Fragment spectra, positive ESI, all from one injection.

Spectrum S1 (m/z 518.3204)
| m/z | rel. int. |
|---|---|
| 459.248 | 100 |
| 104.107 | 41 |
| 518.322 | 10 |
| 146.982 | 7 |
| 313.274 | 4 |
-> Likely the lipid LPC 16:0 (C24H50NO7P, [M+Na]+). (p = 0.73). Retention 7.6 min.
Fragment ions: 518.322: precursor | 459.248: C21H41NaO7P+ | 313.274: C19H37O3+ | 146.982: C2H5NaO4P+ | 104.107: C5H14NO+

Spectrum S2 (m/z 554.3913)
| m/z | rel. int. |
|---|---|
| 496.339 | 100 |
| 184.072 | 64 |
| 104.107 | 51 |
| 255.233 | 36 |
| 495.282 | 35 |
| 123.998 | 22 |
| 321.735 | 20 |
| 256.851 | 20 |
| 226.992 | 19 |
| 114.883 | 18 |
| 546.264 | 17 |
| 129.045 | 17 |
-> Ion formula probably C26H57N3O7P+. A better scan would help confirm this. (p = 0.69). Retention 7.7 min.
Fragment ions: 496.339: C24H51NO7P+ | 255.233: C16H31O2+ | 184.072: C7H10N3O3+ | 129.045: C8H5N2+ | 104.107: C5H14NO+

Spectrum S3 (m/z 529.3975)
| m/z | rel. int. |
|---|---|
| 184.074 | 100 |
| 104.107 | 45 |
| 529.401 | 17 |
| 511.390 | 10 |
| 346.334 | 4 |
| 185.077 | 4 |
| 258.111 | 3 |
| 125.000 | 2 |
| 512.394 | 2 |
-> Formula candidates: C25H58N2O7P+, score 0.55; C32H53N2O4+, score 0.33; C30H54N2NaO4+, score 0.11. Assuming C25H58N2O7P+: fragment formulas: 184.074 C5H15NO4P+, 104.107 C5H14NO+. Retention 7.7 min.

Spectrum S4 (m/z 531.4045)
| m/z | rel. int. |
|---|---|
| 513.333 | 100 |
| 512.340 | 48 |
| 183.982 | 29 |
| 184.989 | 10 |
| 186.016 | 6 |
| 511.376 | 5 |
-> Ion formula probably C33H55O5+. A better scan would help confirm this. Some main peaks are unassigned, so the spectrum may be mixed. Retention 7.8 min.

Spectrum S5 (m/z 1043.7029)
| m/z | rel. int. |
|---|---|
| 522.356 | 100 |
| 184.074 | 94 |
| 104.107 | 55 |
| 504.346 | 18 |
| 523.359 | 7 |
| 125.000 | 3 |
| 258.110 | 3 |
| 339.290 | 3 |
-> Composition C52H105N2O14P2+; not identified further. (p = 0.99). Retention 7.8 min.
Fragment ions: 184.074: C5H15NO4P+ | 104.107: C5H14NO+

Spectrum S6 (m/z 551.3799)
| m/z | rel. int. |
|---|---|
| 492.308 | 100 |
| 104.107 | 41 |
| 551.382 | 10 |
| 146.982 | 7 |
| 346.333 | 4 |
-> Losses from the precursor: C3H9N to 492.308. Fragments with one fitting formula: 104.107 C5H14NO+. Retention 7.8 min.

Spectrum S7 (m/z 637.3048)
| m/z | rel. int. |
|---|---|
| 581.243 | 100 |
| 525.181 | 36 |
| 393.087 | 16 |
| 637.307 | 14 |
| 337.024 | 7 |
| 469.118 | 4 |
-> Ion formula probably C33H51O8P2+. Another ion of the same compound would help confirm this. (p = 0.63). Retention 7.9 min.
Fragment ions: 637.307: precursor | 581.243: C29H43O8P2+ | 525.181: C25H35O8P2+ | 469.118: C21H27O8P2+ | 393.087: C15H23O8P2+ | 337.024: C11H15O8P2+

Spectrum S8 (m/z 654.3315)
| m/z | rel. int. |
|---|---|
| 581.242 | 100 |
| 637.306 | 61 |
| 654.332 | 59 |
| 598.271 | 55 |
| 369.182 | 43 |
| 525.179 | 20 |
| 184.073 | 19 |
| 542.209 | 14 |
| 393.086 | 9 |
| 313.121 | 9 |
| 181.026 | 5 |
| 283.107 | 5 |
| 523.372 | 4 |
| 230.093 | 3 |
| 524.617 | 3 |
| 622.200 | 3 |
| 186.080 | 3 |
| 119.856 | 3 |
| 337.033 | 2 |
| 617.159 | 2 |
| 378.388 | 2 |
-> Ion formula probably C33H54NO8P2+. A better scan would help confirm this. (p = 0.76). Retention 7.9 min.
Fragment ions: 654.332: precursor | 637.306: C33H51O8P2+ | 598.271: C29H46NO8P2+ | 581.242: C29H43O8P2+ | 542.209: C25H38NO8P2+ | 525.179: C25H35O8P2+ | 393.086: C15H23O8P2+ | 369.182: C19H30O5P+ | 184.073: C5H15NO4P+ | 181.026: C5H10O5P+

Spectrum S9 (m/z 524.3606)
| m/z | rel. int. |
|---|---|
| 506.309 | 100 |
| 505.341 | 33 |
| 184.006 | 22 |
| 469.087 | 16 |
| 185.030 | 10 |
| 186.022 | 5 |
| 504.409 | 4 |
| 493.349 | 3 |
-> Ion formula probably C26H53NO7P+. What was isolated is the M+2 isotope of that ion. Retention 7.9 min.

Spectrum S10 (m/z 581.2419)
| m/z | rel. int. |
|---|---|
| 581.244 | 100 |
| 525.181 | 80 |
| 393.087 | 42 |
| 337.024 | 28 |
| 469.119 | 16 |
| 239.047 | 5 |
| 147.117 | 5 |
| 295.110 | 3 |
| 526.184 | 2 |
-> Losses from the precursor: C4H8 to 525.181. Fragments with one fitting formula: 147.117 C11H15+. Formula candidates: C29H43O8P2+, score 0.16. Retention 8.0 min.

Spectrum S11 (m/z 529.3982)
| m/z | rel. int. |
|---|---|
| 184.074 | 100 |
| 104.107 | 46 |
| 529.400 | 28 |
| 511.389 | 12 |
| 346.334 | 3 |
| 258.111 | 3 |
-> Losses from the precursor: H2O to 511.389. Formula candidates: C32H53N2O4+, score 0.66; C25H58N2O7P+, score 0.31. The first would be C32H52N2O4 as [M+H]+. Assuming C32H53N2O4+: fragment formulas: 511.389 C32H51N2O3+, 104.107 C5H14NO+. Retention 8.1 min.

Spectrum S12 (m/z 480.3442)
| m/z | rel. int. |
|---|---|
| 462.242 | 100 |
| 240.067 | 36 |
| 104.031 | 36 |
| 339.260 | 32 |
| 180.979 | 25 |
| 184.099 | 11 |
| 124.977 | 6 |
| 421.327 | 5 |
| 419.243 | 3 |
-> Ion formula probably C24H51NO6P+. A better scan would help confirm this. Some main peaks are unassigned, so the spectrum may be mixed. Retention 8.1 min.

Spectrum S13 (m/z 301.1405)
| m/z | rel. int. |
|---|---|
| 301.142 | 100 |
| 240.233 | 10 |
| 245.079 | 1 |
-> Composition C16H22NaO4+; not identified further. Another ion of the same compound would help confirm this. Retention 8.1 min.

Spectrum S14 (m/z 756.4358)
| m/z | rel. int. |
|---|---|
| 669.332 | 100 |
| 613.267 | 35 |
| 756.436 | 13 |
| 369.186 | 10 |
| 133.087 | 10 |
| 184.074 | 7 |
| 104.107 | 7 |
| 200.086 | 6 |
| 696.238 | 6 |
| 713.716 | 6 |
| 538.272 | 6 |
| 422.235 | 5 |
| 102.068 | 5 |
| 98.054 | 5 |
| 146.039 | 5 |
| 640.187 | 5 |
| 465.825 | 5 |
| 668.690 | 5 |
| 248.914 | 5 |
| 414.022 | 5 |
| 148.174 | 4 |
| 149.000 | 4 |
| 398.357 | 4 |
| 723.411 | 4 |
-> Fragments with one fitting formula: 133.087 C6H13O3+, 104.107 C5H14NO+. Retention 8.3 min.

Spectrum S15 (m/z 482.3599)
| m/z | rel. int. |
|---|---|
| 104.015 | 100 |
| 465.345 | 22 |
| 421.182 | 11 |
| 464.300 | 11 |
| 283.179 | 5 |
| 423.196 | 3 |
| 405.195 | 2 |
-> Composition C24H53NO6P+; not identified further. A better scan would help confirm this. Some main peaks are unassigned, so the spectrum may be mixed. Retention 8.4 min.

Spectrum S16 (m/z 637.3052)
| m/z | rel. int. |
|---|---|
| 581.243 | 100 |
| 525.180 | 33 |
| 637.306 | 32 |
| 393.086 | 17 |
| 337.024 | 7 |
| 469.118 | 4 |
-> Losses from the precursor: C4H8 to 581.243. Formula candidates: C29H49O15+, score 0.85. The first would be C29H48O15 as [M+H]+. Assuming C29H49O15+: main product ions: 581.243 C25H41O15+, 525.180 C21H33O15+, 393.086 C11H21O15+, 337.024 C7H13O15+. Retention 8.5 min.

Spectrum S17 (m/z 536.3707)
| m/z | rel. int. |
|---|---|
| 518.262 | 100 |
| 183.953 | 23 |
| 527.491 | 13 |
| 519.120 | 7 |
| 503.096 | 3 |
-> Ion formula probably C27H55NO7P+. Some main peaks are unassigned, so the spectrum may be mixed. Retention 8.6 min.

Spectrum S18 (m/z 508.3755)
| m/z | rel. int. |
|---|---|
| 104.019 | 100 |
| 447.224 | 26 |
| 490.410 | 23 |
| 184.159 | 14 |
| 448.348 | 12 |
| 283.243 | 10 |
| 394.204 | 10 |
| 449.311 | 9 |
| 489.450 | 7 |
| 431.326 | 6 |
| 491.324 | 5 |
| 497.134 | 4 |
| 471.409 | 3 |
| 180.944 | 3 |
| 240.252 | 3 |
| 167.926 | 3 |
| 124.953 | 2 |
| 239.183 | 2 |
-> Ion formula probably C26H55NO6P+. Some main peaks are unassigned, so the spectrum may be mixed. Retention 8.6 min.

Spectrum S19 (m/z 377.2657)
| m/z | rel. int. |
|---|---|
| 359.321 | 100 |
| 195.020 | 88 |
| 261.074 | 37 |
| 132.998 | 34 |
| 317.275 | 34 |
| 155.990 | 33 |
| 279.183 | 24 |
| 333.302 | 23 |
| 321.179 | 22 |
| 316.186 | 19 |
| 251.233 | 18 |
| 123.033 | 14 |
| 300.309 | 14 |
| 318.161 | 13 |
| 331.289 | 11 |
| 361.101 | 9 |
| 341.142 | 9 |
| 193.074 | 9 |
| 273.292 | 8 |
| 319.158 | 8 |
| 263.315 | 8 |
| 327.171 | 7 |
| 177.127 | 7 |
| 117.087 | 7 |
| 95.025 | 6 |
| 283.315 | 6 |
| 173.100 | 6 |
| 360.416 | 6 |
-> Composition C21H38NaO4+; not identified further. Another ion of the same compound would help confirm this. Some main peaks are unassigned, so the spectrum may be mixed. Retention 8.6 min.

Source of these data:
Acquired on: LTQ Velos ETD
Study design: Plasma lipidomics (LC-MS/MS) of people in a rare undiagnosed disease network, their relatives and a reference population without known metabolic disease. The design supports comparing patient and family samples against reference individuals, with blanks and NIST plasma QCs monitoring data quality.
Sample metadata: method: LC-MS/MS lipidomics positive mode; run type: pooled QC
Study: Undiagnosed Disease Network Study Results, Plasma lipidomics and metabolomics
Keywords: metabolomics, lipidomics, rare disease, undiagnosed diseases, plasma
